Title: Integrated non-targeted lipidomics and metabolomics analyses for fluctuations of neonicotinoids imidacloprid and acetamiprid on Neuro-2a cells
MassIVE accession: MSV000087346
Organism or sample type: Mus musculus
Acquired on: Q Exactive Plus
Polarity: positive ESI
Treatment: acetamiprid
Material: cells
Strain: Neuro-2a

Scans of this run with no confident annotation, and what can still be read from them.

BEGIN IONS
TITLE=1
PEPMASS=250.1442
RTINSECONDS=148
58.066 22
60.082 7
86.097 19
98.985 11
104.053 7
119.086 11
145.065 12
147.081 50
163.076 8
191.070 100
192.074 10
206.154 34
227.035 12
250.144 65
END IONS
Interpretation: Tentative composition C14H20NO3+. This spectrum alone may not be enough to confirm it.
Peak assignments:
250.144: C14H20NO3+ (precursor)
206.154: C13H20NO+
191.070: C11H11O3+
163.076: C10H11O2+
147.081: C10H11O+
145.065: C10H9O+
119.086: C9H11+
86.097: C5H12N+
60.082: C3H10N+
58.066: C3H8N+

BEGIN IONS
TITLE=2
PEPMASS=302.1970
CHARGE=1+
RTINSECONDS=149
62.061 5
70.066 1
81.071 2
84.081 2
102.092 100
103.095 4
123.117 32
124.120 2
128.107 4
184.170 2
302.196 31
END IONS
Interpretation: [M+H]+ of C15H27NO5; best candidate, uncertain: CC1(C)CC(OC(=O)CCC(=O)O)CC(C)(C)N1CCO.
Structure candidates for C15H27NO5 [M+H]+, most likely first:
CC1(C)CC(OC(=O)CCC(=O)O)CC(C)(C)N1CCO 66%
CC1(C)CC(O)CC(C)(C)N1CCOC(=O)CCC(=O)O 5%
CCON1C(C)(C)CC(OC(=O)CCC(=O)O)CC1(C)C 4%
CC(O)N1C(C)(C)CC(OC(=O)CCC(=O)O)CC1(C)C 3%
other 22%
Peak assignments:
302.196: C15H28NO5+ (precursor)
123.117: C9H15+
102.092: C5H12NO+
62.061: C2H8NO+

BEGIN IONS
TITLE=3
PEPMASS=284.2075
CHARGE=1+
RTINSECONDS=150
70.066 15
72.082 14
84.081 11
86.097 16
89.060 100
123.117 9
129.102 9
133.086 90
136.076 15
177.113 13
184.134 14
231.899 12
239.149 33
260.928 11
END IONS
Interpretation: Ion C12H30NO6+, likely [M+NH4]+ of C12H26O6; structure open. Likely class: Organooxygen compounds. A better scan would help confirm this.
Structure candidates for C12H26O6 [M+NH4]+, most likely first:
3,6,9,12,15-Pentaoxaheptadecan-1-ol, CCOCCOCCOCCOCCOCCO 49%
other 51%
Peak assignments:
239.149: C10H23O6+
184.134: C10H18NO2+
133.086: C6H13O3+
123.117: C9H15+
89.060: C4H9O2+

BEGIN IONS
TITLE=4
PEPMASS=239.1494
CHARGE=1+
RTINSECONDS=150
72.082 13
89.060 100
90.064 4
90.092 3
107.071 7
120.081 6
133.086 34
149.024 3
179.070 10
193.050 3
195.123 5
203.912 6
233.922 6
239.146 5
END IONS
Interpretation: [M+H]+ of C10H22O6; best candidate, uncertain: pentaethylene glycol, OCCOCCOCCOCCOCCO. Likely class: Organooxygen compounds.
Structure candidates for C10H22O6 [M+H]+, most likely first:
pentaethylene glycol, OCCOCCOCCOCCOCCO 51%
other 49%
Peak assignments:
195.123: C8H19O5+
133.086: C6H13O3+
107.071: C4H11O3+
89.060: C4H9O2+

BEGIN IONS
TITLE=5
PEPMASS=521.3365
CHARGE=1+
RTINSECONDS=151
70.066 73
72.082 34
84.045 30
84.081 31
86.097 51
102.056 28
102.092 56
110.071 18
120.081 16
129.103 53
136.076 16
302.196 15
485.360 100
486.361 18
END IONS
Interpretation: Fragments with one fitting formula: 136.076 C8H10NO+, 120.081 C8H10N+, 110.071 C5H8N3+, 102.092 C5H12NO+, 102.056 C4H8NO2+, 86.097 C5H12N+, 84.081 C5H10N+, 84.045 C4H6NO+, 72.082 C4H10N+, 70.066 C4H8N+. Commonly read as 136.076 (tyrosine immonium), 120.081 (phenylalanine immonium), 110.071 (histidine immonium), though other structures fit.

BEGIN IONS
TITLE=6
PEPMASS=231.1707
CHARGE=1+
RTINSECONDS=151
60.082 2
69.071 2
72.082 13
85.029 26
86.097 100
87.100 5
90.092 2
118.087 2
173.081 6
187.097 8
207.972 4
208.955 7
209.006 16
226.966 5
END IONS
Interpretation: Ion C11H23N2O3+, likely [M+H]+ of C11H22N2O3; structure open. Likely class: Carboxylic acids and derivatives.
Structure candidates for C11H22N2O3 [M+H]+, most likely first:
H-Ile-Val-OH, CCC(C)C(N)C(=O)NC(C(=O)O)C(C)C 11%
Leucylvaline, CC(C)CC(N)C(=O)NC(C(=O)O)C(C)C 5%
other 84%
Peak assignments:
86.097: C5H12N+
85.029: C4H5O2+
72.082: C4H10N+

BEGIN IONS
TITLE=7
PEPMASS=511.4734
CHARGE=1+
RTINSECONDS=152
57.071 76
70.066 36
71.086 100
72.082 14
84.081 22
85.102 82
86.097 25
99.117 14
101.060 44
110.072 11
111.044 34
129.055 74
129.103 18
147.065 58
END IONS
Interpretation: Fragments with one fitting formula: 111.044 C6H7O2+, 110.072 C5H8N3+, 101.060 C5H9O2+, 99.117 C7H15+, 86.097 C5H12N+, 85.102 C6H13+, 84.081 C5H10N+, 72.082 C4H10N+, 71.086 C5H11+, 70.066 C4H8N+, 57.071 C4H9+. Commonly read as 86.097 (leucine or isoleucine immonium), 84.081 (lysine or pipecolate immonium), 70.066 (proline immonium), though other structures fit.

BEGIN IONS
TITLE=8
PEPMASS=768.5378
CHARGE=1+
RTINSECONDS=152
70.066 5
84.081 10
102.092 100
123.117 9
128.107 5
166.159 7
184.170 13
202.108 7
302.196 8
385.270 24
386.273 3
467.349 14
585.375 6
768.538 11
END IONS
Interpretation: Fragments with one fitting formula: 166.159 C11H20N+, 123.117 C9H15+, 102.092 C5H12NO+, 84.081 C5H10N+.

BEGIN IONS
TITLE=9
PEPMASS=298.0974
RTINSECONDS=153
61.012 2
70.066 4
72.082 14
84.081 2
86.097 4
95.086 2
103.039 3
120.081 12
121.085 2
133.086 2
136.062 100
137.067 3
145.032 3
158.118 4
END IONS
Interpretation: [M+H]+ of C11H15N5O3S; best candidate, uncertain: 5'-methylthioadenosine, CSCC1OC(n2cnc3c(N)ncnc32)C(O)C1O. Likely class: 5'-deoxyribonucleosides.
Structure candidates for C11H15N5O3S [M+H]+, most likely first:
5'-methylthioadenosine, CSCC1OC(n2cnc3c(N)ncnc32)C(O)C1O 63%
CSCC1OCC(O)(n2cnc3c(N)ncnc32)C1O 4%
other 33%
Peak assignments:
136.062: C5H6N5+
120.081: C8H10N+
72.082: C4H10N+

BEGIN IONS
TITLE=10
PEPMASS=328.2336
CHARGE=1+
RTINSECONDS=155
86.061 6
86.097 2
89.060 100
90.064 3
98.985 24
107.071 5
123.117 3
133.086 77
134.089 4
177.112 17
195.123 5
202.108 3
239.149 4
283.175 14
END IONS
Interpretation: Tentative composition C14H34NO7+.
Structure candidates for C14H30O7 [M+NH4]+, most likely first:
CCOCCOCCOCCOCCOCCOCCO 51%
other 49%
Peak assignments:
283.175: C12H27O7+
239.149: C10H23O6+
195.123: C8H19O5+
177.112: C8H17O4+
133.086: C6H13O3+
107.071: C4H11O3+
89.060: C4H9O2+

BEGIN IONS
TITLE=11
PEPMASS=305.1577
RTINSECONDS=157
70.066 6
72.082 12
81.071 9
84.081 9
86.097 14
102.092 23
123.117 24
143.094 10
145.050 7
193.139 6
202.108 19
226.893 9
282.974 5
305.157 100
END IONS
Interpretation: Fragments with one fitting formula: 123.117 C9H15+, 102.092 C5H12NO+, 86.097 C5H12N+, 84.081 C5H10N+, 81.071 C6H9+, 72.082 C4H10N+, 70.066 C4H8N+. Commonly read as 86.097 (leucine or isoleucine immonium), 84.081 (lysine or pipecolate immonium), 70.066 (proline immonium), though other structures fit.

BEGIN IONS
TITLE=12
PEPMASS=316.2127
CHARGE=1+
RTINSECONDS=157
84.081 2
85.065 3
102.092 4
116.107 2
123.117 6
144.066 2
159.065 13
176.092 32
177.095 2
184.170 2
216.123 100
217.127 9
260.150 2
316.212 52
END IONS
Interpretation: [M+H]+ of C16H29NO5; best candidate, uncertain: COC(=O)CCC(=O)OCCN1C(C)(C)CC(O)CC1(C)C.
Structure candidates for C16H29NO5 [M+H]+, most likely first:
COC(=O)CCC(=O)OCCN1C(C)(C)CC(O)CC1(C)C 65%
C=C(CC(=O)OC)OOCCN1C(C)(C)CC(O)CC1(C)C 6%
COC(=O)CCC(=O)OCCN1C(C)(C)CCC(O)C1(C)C 3%
other 26%
Peak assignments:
316.212: C16H30NO5+ (precursor)
216.123: C10H18NO4+
176.092: C7H14NO4+
159.065: C7H11O4+
123.117: C9H15+

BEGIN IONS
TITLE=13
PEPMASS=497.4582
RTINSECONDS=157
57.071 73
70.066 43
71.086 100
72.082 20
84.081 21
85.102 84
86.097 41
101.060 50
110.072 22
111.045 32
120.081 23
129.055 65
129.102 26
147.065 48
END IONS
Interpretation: Fragments with one fitting formula: 120.081 C8H10N+, 111.045 C6H7O2+, 110.072 C5H8N3+, 101.060 C5H9O2+, 86.097 C5H12N+, 85.102 C6H13+, 84.081 C5H10N+, 72.082 C4H10N+, 71.086 C5H11+, 70.066 C4H8N+, 57.071 C4H9+. Commonly read as 120.081 (phenylalanine immonium), 110.072 (histidine immonium), 86.097 (leucine or isoleucine immonium), though other structures fit.

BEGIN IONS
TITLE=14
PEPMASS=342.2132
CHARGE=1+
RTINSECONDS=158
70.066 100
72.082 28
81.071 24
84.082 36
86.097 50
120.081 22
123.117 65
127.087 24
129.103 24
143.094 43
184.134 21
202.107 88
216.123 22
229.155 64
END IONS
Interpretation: Tentative formulas, best first: C14H32NO8+, score 0.31; C15H28N5O4+, score 0.10. Fragments with one fitting formula: 129.103 C6H13N2O+, 127.087 C6H11N2O+, 123.117 C9H15+, 120.081 C8H10N+, 86.097 C5H12N+, 84.082 C5H10N+, 81.071 C6H9+, 72.082 C4H10N+, 70.066 C4H8N+. Commonly read as 120.081 (phenylalanine immonium), 86.097 (leucine or isoleucine immonium), 84.082 (lysine or pipecolate immonium), though other structures fit.

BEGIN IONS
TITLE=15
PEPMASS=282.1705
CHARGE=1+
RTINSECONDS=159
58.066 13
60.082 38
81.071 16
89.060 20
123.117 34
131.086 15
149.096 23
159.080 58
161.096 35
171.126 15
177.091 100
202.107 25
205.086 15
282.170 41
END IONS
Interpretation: Tentative composition C15H24NO4+.
Peak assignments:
282.170: C15H24NO4+ (precursor)
205.086: C12H13O3+
202.107: C9H16NO4+
177.091: C11H13O2+
161.096: C11H13O+
149.096: C10H13O+
131.086: C10H11+
123.117: C9H15+
81.071: C6H9+

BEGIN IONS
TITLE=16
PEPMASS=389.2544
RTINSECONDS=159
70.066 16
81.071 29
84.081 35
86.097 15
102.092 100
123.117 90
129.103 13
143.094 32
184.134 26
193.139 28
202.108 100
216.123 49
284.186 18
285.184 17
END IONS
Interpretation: Fragments with one fitting formula: 129.103 C6H13N2O+, 123.117 C9H15+, 102.092 C5H12NO+, 86.097 C5H12N+, 84.081 C5H10N+, 81.071 C6H9+, 70.066 C4H8N+. Commonly read as 86.097 (leucine or isoleucine immonium), 84.081 (lysine or pipecolate immonium), 70.066 (proline immonium), though other structures fit.

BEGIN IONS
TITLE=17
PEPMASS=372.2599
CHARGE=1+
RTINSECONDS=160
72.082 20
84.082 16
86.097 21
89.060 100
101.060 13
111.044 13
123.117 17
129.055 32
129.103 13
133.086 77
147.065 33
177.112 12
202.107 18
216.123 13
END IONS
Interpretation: Ion formula C16H38NO8+; adduct and structure open. Likely class: Organooxygen compounds. A better scan would help confirm this.
Peak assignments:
202.107: C9H16NO4+
177.112: C8H17O4+
147.065: C6H11O4+
133.086: C6H13O3+
129.055: C6H9O3+
123.117: C9H15+
111.044: C6H7O2+
101.060: C5H9O2+
89.060: C4H9O2+

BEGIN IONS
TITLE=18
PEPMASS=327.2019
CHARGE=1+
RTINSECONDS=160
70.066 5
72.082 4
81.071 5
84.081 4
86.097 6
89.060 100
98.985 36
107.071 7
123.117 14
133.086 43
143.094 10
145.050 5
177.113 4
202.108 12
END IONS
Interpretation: [M+H]+ of C14H30O8, probably heptaethylene glycol, OCCOCCOCCOCCOCCOCCOCCO. Likely class: Organooxygen compounds.
Structure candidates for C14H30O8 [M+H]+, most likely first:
heptaethylene glycol, OCCOCCOCCOCCOCCOCCOCCO 90%
other 10%
Peak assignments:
145.050: C6H9O4+
133.086: C6H13O3+
123.117: C9H15+
107.071: C4H11O3+
89.060: C4H9O2+
81.071: C6H9+

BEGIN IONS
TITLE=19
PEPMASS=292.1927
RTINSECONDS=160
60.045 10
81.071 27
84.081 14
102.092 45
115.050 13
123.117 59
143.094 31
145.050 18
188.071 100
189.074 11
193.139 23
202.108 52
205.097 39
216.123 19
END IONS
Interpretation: Fragments with one fitting formula: 123.117 C9H15+, 102.092 C5H12NO+, 84.081 C5H10N+, 81.071 C6H9+, 60.045 C2H6NO+.

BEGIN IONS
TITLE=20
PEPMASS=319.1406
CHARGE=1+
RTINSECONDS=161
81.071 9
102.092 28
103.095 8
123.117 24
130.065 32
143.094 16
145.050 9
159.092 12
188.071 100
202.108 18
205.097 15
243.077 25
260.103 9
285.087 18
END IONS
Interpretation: Tentatively Asn-Trp, NC(=O)CC(N)C(=O)NC(Cc1c[nH]c2ccccc12)C(=O)O or a related isomer (C15H18N4O4, [M+H]+). Likely class: Carboxylic acids and derivatives.
Structure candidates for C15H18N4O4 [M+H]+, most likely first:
Asn-Trp, NC(=O)CC(N)C(=O)NC(Cc1c[nH]c2ccccc12)C(=O)O 69%
other 31%
Peak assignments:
260.103: C13H14N3O3+
243.077: C13H11N2O3+
205.097: C11H13N2O2+
202.108: C9H16NO4+
188.071: C11H10NO2+
159.092: C10H11N2+
145.050: C6H9O4+
143.094: C5H11N4O+
130.065: C9H8N+
123.117: C9H15+
102.092: C5H12NO+
81.071: C6H9+

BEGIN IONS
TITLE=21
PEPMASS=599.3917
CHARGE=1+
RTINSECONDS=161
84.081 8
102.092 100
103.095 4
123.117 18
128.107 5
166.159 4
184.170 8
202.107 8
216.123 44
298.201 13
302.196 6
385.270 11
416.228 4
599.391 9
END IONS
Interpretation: Tentative formulas, best first: C31H55N2O9+, score 0.14. Fragments with one fitting formula: 123.117 C9H15+, 102.092 C5H12NO+, 84.081 C5H10N+.

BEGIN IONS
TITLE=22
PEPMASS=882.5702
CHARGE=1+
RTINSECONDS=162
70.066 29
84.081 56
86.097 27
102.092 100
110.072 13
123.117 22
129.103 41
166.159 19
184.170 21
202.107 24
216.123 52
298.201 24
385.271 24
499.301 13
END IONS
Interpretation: Fragments with one fitting formula: 166.159 C11H20N+, 123.117 C9H15+, 110.072 C5H8N3+, 102.092 C5H12NO+, 86.097 C5H12N+, 84.081 C5H10N+, 70.066 C4H8N+. Commonly read as 86.097 (leucine or isoleucine immonium), 84.081 (lysine or pipecolate immonium), 70.066 (proline immonium), though other structures fit.

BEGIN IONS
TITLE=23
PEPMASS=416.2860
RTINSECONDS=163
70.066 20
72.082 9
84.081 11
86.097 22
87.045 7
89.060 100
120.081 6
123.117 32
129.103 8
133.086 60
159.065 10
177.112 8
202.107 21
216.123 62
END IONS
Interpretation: Fragments with one fitting formula: 129.103 C6H13N2O+, 123.117 C9H15+, 120.081 C8H10N+, 89.060 C4H9O2+, 87.045 C4H7O2+, 86.097 C5H12N+, 84.081 C5H10N+, 72.082 C4H10N+, 70.066 C4H8N+. Commonly read as 89.060 (polyethylene glycol unit), 86.097 (leucine or isoleucine immonium), 70.066 (proline immonium), though other structures fit.

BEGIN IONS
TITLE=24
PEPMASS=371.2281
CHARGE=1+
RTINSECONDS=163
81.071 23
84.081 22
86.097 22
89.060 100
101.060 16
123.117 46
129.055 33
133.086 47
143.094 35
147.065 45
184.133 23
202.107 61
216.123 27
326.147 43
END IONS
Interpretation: Fragments with one fitting formula: 123.117 C9H15+, 101.060 C5H9O2+, 89.060 C4H9O2+, 86.097 C5H12N+, 84.081 C5H10N+, 81.071 C6H9+. Commonly read as 89.060 (polyethylene glycol unit), 86.097 (leucine or isoleucine immonium), 84.081 (lysine or pipecolate immonium), though other structures fit.

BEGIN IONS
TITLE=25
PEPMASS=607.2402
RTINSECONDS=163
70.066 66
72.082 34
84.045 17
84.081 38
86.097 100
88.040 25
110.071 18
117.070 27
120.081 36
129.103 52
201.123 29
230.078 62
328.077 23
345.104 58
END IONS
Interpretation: Fragments with one fitting formula: 129.103 C6H13N2O+, 120.081 C8H10N+, 117.070 C9H9+, 110.071 C5H8N3+, 88.040 C3H6NO2+, 86.097 C5H12N+, 84.081 C5H10N+, 84.045 C4H6NO+, 72.082 C4H10N+, 70.066 C4H8N+. Commonly read as 120.081 (phenylalanine immonium), 110.071 (histidine immonium), 86.097 (leucine or isoleucine immonium), though other structures fit.

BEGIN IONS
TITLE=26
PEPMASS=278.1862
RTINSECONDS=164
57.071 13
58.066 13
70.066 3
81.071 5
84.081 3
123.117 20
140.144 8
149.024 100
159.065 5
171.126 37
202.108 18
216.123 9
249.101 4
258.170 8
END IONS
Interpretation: Fragments with one fitting formula: 140.144 C9H18N+, 123.117 C9H15+, 81.071 C6H9+, 58.066 C3H8N+, 57.071 C4H9+.

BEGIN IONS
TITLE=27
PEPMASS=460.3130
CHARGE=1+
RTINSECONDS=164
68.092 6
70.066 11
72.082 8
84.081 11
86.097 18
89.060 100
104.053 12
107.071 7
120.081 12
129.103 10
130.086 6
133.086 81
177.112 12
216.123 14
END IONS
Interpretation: Ion C20H46NO10+, likely [M+NH4]+ of C20H42O10; structure open. Likely class: Organooxygen compounds.
Structure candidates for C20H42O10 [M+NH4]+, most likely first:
PEG-10EO, CCOCCOCCOCCOCCOCCOCCOCCOCCOCCO 30%
OCCOCCOCCOCCOCCCCOCCOCCOCCOCCO 28%
other 42%
Peak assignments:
216.123: C10H18NO4+
177.112: C8H17O4+
133.086: C6H13O3+
107.071: C4H11O3+
89.060: C4H9O2+

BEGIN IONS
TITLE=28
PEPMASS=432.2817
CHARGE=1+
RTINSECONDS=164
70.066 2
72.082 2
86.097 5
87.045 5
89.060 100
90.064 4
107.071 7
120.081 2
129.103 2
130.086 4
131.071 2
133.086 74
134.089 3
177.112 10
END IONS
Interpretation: [M+NH4]+ of C18H38O10, probably Nonaethylene glycol, OCCOCCOCCOCCOCCOCCOCCOCCOCCO. Likely class: Organooxygen compounds.
Structure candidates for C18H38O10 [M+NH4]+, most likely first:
Nonaethylene glycol, OCCOCCOCCOCCOCCOCCOCCOCCOCCO 85%
other 15%
Peak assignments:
177.112: C8H17O4+
133.086: C6H13O3+
107.071: C4H11O3+
89.060: C4H9O2+
87.045: C4H7O2+

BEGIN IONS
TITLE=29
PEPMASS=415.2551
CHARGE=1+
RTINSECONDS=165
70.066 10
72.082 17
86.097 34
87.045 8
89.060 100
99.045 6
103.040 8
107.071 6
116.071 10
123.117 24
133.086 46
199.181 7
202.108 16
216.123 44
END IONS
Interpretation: Tentative formulas, best first: C19H35N4O6+, score 0.24. Fragments with one fitting formula: 123.117 C9H15+, 116.071 C5H10NO2+, 107.071 C4H11O3+, 103.040 C4H7O3+, 99.045 C5H7O2+, 89.060 C4H9O2+, 87.045 C4H7O2+, 86.097 C5H12N+, 72.082 C4H10N+, 70.066 C4H8N+. Commonly read as 89.060 (polyethylene glycol unit), 86.097 (leucine or isoleucine immonium), though other structures fit.
